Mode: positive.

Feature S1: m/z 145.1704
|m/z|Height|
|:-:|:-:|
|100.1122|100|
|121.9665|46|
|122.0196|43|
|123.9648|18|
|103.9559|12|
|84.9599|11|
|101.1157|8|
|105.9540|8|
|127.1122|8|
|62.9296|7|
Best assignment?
Likely formula C8H20N2 ([M+H]+, ion C8H21N2+). Much of the strong signal is not assigned to this ion. Observed at 163 s.

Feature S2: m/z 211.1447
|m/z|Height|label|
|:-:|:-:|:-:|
|211.1446|100|C11H19N2O2+ precursor|
|86.0966|44|C5H12N+|
|94.0653|24|C6H8N+|
|119.0607|22||
|70.0655|21|C4H8N+|
|183.1497|15|C10H19N2O+|
|88.0758|11|C4H10NO+|
|195.0921|10||
|98.0602|10|C5H8NO+|
|138.1280|8|C9H16N+|
What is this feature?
[M+H]+ of C11H18N2O2; a weak lead is Cyclo(proline-leucine), CC(C)CC1NC(=O)C2CCCN2C1=O or something close to it. Estimated probability 0.60. Observed at 145 s.
Chance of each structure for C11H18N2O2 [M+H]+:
  Cyclo(proline-leucine), CC(C)CC1NC(=O)C2CCCN2C1=O (60%)
  other (40%)

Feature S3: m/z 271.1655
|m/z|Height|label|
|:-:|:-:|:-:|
|130.0503|100|C5H8NO3+|
|84.0446|31|C4H6NO+|
|147.0766|31|C5H11N2O3+|
|129.0663|30|C5H9N2O2+|
|126.1280|24|C8H16N+|
|125.0964|23|C8H13O+|
|101.0710|21|C4H9N2O+|
|86.0965|20|C5H12N+|
|90.9767|17||
|248.9005|16||
Identity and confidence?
Likely the lipid FA 8:1 amide of glutamine (C13H22N2O4, [M+H]+). Estimated probability 0.73. Observed at 180 s.

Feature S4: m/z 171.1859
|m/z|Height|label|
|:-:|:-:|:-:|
|100.1122|100|C6H14N+|
|142.1469|47||
|130.9669|25||
|148.9772|22||
|88.9527|18||
|89.0711|13||
|171.1860|13|C10H23N2+ precursor|
|72.0447|12||
|113.1074|11|C6H13N2+|
|150.0144|10||
What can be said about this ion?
Likely formula C10H22N2 ([M+H]+, ion C10H23N2+). Estimated probability 0.87. Observed at 176 s.
Chance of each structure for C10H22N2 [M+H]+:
  N,N,N',N'-tetraethylethene-1,2-diamine, CCN(C=CN(CC)CC)CC (17%)
  other (83%)

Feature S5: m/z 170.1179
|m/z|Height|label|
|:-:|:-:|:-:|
|100.1122|100|C6H14N+|
|125.0965|44|C8H13O+|
|142.1468|39||
|148.9772|34||
|107.0858|33|C8H11+|
|97.1013|32|C7H13+|
|130.9669|29||
|83.0857|29|C6H11+|
|93.0700|24|C7H9+|
|111.0807|23|C7H11O+|
Which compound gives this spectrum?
Likely formula C9H15NO2 ([M+H]+, ion C9H16NO2+). Estimated probability 0.81. Observed at 150 s.

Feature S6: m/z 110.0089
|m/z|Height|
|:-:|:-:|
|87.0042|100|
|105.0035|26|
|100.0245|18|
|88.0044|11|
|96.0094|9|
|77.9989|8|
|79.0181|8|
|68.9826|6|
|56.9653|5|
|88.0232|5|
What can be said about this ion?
Reads as magnesium adduct ion (MgC3H4NO2+). Estimated probability 0.94. Observed at 181 s.

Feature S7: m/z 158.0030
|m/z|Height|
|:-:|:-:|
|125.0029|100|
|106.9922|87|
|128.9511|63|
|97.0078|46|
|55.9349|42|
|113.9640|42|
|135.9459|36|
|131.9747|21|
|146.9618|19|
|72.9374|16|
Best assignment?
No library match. Formula: undetermined. Observed at 172 s.

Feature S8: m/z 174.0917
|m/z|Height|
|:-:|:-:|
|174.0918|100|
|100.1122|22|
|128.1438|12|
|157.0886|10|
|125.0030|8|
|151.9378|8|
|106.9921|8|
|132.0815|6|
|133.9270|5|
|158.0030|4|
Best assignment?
Tentative composition C11H12NO+. A better scan would help confirm this. Observed at 168 s.

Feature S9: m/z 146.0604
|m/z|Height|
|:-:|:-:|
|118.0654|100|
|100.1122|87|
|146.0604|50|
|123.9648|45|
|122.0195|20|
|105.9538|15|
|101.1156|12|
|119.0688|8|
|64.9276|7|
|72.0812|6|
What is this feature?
Ion formula C9H8NO+; adduct and structure open. Much of the strong signal is not assigned to this ion. Observed at 174 s.

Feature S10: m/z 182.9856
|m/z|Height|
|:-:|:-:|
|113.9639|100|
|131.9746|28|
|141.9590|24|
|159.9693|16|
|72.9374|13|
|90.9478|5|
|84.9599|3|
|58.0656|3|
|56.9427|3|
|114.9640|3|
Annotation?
Likely inorganic or metal-containing ion. Estimated probability 0.80. Observed at 170 s.

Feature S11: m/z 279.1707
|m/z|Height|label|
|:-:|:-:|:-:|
|120.0811|100|C8H10N+|
|86.0966|81|C5H12N+|
|121.0845|10||
|166.0867|8|C9H12NO2+|
|279.1706|6|C15H23N2O3+ precursor|
|149.0237|4|C8H5O3+|
|80.9481|4||
|87.0999|3||
|132.1024|2||
Best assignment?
[M+H]+ of C15H22N2O3; a weak lead is H-Leu-Phe-OH, CC(C)CC(N)C(=O)NC(Cc1ccccc1)C(=O)O or something close to it. Likely class: Carboxylic acids and derivatives. Estimated probability 0.52. Observed at 155 s.
Chance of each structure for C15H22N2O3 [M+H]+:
  H-Leu-Phe-OH, CC(C)CC(N)C(=O)NC(Cc1ccccc1)C(=O)O (52%)
  H-Ile-Phe, CCC(C)C(N)C(=O)NC(Cc1ccccc1)C(=O)O (6%)
  other (42%)

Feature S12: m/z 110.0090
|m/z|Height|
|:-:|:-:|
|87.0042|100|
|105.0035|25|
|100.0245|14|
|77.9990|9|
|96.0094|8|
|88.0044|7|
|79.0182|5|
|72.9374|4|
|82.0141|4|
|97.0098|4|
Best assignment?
Reads as magnesium adduct ion (MgC3H4NO2+). Estimated probability 0.94. Observed at 145 s.

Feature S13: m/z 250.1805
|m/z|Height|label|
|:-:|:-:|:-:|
|232.1698|100|C15H22NO+|
|250.1803|70|C15H24NO2+ precursor|
|201.1285|36|C14H17O+|
|107.0492|30|C7H7O+|
|133.0652|24|C9H9O+|
|233.1731|17||
|202.1313|9||
|221.1939|7||
|159.0803|7||
|116.0878|6||
Which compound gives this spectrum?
[M+H]+ of C15H23NO2, probably N,O-Didesvenlafaxine, CNCC(c1ccc(O)cc1)C1(O)CCCCC1. Estimated probability 0.80. Observed at 146 s.
Chance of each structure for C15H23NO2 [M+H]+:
  N,O-Didesvenlafaxine, CNCC(c1ccc(O)cc1)C1(O)CCCCC1 (80%)
  CNCC1(C)CCCCC1(O)c1cccc(O)c1 (4%)
  other (16%)

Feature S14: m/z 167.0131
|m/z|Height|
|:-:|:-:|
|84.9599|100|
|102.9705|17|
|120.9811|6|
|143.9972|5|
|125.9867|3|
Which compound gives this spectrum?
Likely inorganic or metal-containing ion. Estimated probability 0.80. Observed at 150 s.

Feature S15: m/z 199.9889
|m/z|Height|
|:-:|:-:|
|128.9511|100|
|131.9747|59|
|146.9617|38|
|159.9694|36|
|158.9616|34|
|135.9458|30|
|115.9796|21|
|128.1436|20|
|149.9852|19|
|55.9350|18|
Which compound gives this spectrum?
Likely inorganic or metal-containing ion. Estimated probability 0.80. Observed at 149 s.

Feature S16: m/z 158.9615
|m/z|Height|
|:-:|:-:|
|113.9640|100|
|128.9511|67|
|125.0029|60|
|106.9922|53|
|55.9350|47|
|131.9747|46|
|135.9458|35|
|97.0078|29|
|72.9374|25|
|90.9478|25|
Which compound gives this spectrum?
Likely inorganic or metal-containing ion. Estimated probability 0.80. Observed at 164 s.

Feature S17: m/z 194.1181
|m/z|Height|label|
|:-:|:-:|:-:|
|194.1182|100|C11H16NO2+ precursor|
|135.0444|57|C8H7O2+|
|58.0656|10|C3H8N+|
|172.9777|9||
|170.9733|8||
|89.0598|7||
|149.0600|7|C9H9O2+|
|131.9514|7||
|149.9619|6||
|91.8897|5||
Which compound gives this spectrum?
Tentative composition C11H16NO2+. Estimated probability 0.66. Observed at 173 s.
Chance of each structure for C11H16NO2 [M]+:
  (3-carboxyphenyl)methyl-trimethylazanium, C[N+](C)(C)Cc1cccc(C(=O)O)c1 (47%)
  (4-carboxyphenyl)methyl-trimethylazanium, C[N+](C)(C)Cc1ccc(C(=O)O)cc1 (5%)
  other (48%)

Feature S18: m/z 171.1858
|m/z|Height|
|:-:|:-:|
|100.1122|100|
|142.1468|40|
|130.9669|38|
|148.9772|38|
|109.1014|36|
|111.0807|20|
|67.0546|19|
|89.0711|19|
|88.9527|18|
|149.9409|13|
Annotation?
Likely formula C10H22N2 ([M+H]+, ion C10H23N2+). Much of the strong signal is not assigned to this ion. Observed at 154 s.

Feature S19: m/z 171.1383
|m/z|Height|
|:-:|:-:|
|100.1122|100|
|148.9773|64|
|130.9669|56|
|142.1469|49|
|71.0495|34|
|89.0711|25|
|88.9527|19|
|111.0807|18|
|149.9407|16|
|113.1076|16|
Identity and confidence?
Likely formula C10H18O2 ([M+H]+, ion C10H19O2+). Much of the strong signal is not assigned to this ion. Observed at 146 s.

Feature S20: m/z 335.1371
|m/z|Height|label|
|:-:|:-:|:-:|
|335.1366|100|C18H20N2NaO3+ precursor|
|188.0685|50|C9H11NNaO2+|
|90.9765|9||
|311.0012|7||
|158.0600|7|C10H8NO+|
|90.9991|6||
|58.0658|5|C3H8N+|
Identity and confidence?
Likely formula C18H20N2O3 ([M+Na]+, ion C18H20N2NaO3+). Estimated probability 0.85. Observed at 164 s.
Chance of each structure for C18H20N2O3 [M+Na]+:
  Phe-Phe, NC(Cc1ccccc1)C(=O)NC(Cc1ccccc1)C(=O)O (46%)
  other (54%)

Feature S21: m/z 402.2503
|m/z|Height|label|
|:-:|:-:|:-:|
|402.2506|100|C21H32N5O3+ precursor|
|122.0715|52|C6H8N3+|
|91.8888|9||
|369.6941|6||
|91.8911|6||
|193.8745|6||
|87.0444|6|C4H7O2+|
|326.0282|6||
|162.0873|6|C5H12N3O3+|
|123.0751|6||
What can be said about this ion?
Tentatively 6-hydroxy buspirone, O=C1CC2(CCCC2)C(O)C(=O)N1CCCCN1CCN(c2ncccn2)CC1 (C21H31N5O3, [M+H]+). Likely class: Diazinanes. Estimated probability 0.53. Observed at 171 s.
Chance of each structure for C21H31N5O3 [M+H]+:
  6-hydroxy buspirone, O=C1CC2(CCCC2)C(O)C(=O)N1CCCCN1CCN(c2ncccn2)CC1 (53%)
  other (47%)

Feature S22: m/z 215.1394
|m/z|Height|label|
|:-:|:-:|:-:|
|154.1229|100|C9H16NO+|
|80.9481|43||
|172.1333|33|C9H18NO2+|
|109.1014|25|C8H13+|
|137.0966|22|C9H13O+|
|67.0546|12|C5H7+|
|100.1122|10|C6H14N+|
|155.1263|9||
|90.9767|9||
|69.0703|8|C5H9+|
Annotation?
Tentatively Dethiobiotin, CC1NC(=O)NC1CCCCCC(=O)O (C10H18N2O3, [M+H]+). Estimated probability 0.60. Observed at 153 s.
Chance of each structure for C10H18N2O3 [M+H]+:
  Dethiobiotin, CC1NC(=O)NC1CCCCCC(=O)O (60%)
  2-[1-[(carbamoylamino)methyl]cyclohexyl]acetic acid, NC(=O)NCC1(CC(=O)O)CCCCC1 (10%)
  other (30%)

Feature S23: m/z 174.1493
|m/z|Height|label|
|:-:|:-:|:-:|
|156.1385|100|C9H18NO+|
|125.0028|41||
|86.0966|41|C5H12N+|
|100.1122|40|C6H14N+|
|106.9921|29||
|128.1439|27|C8H18N+|
|111.1170|22|C8H15+|
|114.0917|17|C6H12NO+|
|151.9378|15||
|158.0033|11||
Identity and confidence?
Likely formula C9H19NO2 ([M+H]+, ion C9H20NO2+). Estimated probability 0.81. Observed at 145 s.

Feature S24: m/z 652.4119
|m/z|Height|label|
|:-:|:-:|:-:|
|89.0598|100|C4H9O2+ from *CCOCCO|
|133.0863|50|C6H13O3+ from *CCOCCOCCO|
|87.0442|13|C4H7O2+|
|177.1125|7|C8H17O4+ from *CCOCCOCCOCCO|
|443.0368|5||
|341.1615|4||
|533.2930|4||
|263.8051|4||
|232.9780|4||
|167.0804|4||
Best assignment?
[M+NH4]+ of C28H58O15, probably HO-PEG14-OH, OCCOCCOCCOCCOCCOCCOCCOCCOCCOCCOCCOCCOCCOCCO. Likely class: Organooxygen compounds. Estimated probability 0.85. Observed at 171 s.
Chance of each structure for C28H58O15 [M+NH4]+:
  HO-PEG14-OH, OCCOCCOCCOCCOCCOCCOCCOCCOCCOCCOCCOCCOCCOCCO (85%)
  other (15%)

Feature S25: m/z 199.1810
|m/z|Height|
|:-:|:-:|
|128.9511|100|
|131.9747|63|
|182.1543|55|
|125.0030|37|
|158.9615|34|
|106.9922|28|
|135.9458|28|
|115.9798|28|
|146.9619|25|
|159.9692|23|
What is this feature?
Tentative composition C11H23N2O+. Another ion of the same compound would help confirm this. Much of the strong signal is not assigned to this ion. Observed at 166 s.

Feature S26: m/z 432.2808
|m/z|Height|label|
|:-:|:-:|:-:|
|89.0598|100|C4H9O2+ from *CCOCCO|
|133.0864|57|C6H13O3+ from *CCOCCOCCO|
|177.1125|13|C8H17O4+ from *CCOCCOCCOCCO|
|415.2542|8|C18H39O10+|
|87.0442|5|C4H7O2+|
|90.0632|5||
|134.0897|4||
|221.1387|2||
Which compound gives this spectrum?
[M+NH4]+ of C18H38O10, probably Nonaethylene glycol, OCCOCCOCCOCCOCCOCCOCCOCCOCCO. Likely class: Organooxygen compounds. Estimated probability 0.88. Observed at 149 s.
Chance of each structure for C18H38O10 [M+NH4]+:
  Nonaethylene glycol, OCCOCCOCCOCCOCCOCCOCCOCCOCCO (88%)
  other (12%)

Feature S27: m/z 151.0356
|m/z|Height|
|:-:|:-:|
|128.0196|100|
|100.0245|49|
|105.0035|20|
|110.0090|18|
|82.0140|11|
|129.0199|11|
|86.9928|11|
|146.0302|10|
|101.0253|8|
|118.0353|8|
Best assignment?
Reads as magnesium adduct ion (MgC5H7N2O2+). Estimated probability 0.79. Observed at 144 s.

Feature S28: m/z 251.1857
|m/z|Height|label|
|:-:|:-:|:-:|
|59.0497|100|C3H7O+|
|117.0912|19|C6H13O2+|
|57.0340|7|C3H5O+|
|149.9469|6||
|53.9936|5||
|71.0622|4||
What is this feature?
Tentatively Tetrapropylene glycol, CC(O)COC(C)COC(C)COC(C)CO (C12H26O5, [M+H]+). Likely class: Organooxygen compounds. Estimated probability 0.52. Observed at 165 s.
Chance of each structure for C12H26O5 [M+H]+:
  Tetrapropylene glycol, CC(O)COC(C)COC(C)COC(C)CO (52%)
  CC(O)COCC(C)OC(C)COCC(C)O (7%)
  1-[2-[2-(2-hydroxypropoxy)propoxy]propoxy]propan-2-ol, CC(O)COCC(C)OCC(C)OCC(C)O (6%)
  3-[3-[3-(3-hydroxypropoxy)propoxy]propoxy]propan-1-ol, OCCCOCCCOCCCOCCCO (4%)
  other (31%)

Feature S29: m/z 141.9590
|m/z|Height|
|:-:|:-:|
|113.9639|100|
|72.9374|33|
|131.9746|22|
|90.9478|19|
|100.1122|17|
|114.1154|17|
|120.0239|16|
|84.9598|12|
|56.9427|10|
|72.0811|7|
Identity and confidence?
Likely inorganic or metal-containing ion. Estimated probability 0.80. Observed at 167 s.

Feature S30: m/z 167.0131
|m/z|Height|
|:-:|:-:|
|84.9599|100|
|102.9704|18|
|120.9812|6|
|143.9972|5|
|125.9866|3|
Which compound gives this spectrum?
Likely inorganic or metal-containing ion. Estimated probability 0.80. Observed at 172 s.

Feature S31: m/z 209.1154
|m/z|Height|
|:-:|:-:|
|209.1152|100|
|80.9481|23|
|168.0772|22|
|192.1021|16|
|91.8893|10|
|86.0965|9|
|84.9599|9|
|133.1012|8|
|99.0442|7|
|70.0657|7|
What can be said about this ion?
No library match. Formula: undetermined. Fragments with one fitting formula: 168.0772 C7H10N3O2+, 133.1012 C10H13+, 99.0442 C5H7O2+, 86.0965 C5H12N+, 70.0657 C4H8N+. Observed at 154 s.

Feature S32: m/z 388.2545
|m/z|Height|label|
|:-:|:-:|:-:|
|89.0598|100|C4H9O2+ from *CCOCCO|
|133.0863|58|C6H13O3+ from *CCOCCOCCO|
|371.2279|16|C16H35O9+|
|177.1125|14|C8H17O4+ from *CCOCCOCCOCCO|
|90.0631|4||
|87.0442|4|C4H7O2+|
|372.2314|3||
|134.0896|3||
|283.1751|2||
|327.2010|2||
Best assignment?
[M+NH4]+ of C16H34O9, probably Octaethylene glycol, OCCOCCOCCOCCOCCOCCOCCOCCO. Likely class: Organooxygen compounds. Estimated probability 0.90. Observed at 142 s.
Chance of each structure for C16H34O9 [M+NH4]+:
  Octaethylene glycol, OCCOCCOCCOCCOCCOCCOCCOCCO (90%)
  other (10%)

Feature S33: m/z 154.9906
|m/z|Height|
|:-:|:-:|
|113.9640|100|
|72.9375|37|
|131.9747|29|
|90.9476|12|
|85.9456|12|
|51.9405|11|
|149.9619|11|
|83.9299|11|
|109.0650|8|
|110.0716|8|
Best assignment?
Likely inorganic or metal-containing ion. Estimated probability 0.80. Observed at 175 s.

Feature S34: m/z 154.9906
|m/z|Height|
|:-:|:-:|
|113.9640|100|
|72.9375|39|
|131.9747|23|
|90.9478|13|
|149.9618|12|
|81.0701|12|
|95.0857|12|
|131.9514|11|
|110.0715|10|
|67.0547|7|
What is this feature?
Reads as iron adduct ion (FeC4H7N2O+). Estimated probability 0.96. Observed at 153 s.

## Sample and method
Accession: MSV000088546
